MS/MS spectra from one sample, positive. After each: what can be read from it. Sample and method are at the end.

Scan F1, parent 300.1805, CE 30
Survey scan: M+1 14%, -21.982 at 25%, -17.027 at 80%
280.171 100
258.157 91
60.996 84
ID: Tentative composition C15H26NO5+. This scan alone may not settle the call. Much of the strong signal is not assigned to this ion. Retention time: 6.7 min.

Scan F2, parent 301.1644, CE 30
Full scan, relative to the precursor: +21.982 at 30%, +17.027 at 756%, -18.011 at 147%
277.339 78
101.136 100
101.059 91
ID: Tentative composition C15H25O6+. Another ion of the same compound would help confirm this. Much of the strong signal is not assigned to this ion. Retention time: 6.7 min.

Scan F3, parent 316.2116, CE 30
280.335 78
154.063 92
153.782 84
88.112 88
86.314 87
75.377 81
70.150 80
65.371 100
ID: The ion is C16H30NO5+. This scan alone may not settle the call. Much of the strong signal is not assigned to this ion. The spectrum may be mixed. Retention time: 6.7 min.

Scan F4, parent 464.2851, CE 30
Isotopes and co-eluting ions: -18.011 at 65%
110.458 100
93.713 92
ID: Tentative composition C22H42NO9+. Another ion of the same compound would help confirm this. Much of the strong signal is not assigned to this ion. Retention time: 6.7 min.

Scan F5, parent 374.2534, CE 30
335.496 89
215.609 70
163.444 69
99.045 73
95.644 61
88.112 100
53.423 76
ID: Tentative composition C19H36NO6+. Much of the strong signal is not assigned to this ion. The spectrum may be mixed. Retention time: 6.7 min.

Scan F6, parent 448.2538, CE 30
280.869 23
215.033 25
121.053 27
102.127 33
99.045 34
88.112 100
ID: By mass alone: 102.127 C6H16N+, 88.112 C5H14N+. Formula: undetermined. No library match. The spectrum may be mixed. Retention time: 6.7 min.

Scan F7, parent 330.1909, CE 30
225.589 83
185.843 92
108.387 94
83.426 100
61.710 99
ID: Tentative composition C16H28NO6+. This scan alone may not settle the call. Much of the strong signal is not assigned to this ion. The spectrum may be mixed. Retention time: 6.8 min.

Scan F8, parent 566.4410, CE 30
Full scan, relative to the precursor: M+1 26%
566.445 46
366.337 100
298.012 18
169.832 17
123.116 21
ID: Tentative composition C33H60NO6+. This scan alone may not settle the call. Retention time: 6.8 min.

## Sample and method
MS platform: Thermo Orbitrap ID-X Tribrid
Run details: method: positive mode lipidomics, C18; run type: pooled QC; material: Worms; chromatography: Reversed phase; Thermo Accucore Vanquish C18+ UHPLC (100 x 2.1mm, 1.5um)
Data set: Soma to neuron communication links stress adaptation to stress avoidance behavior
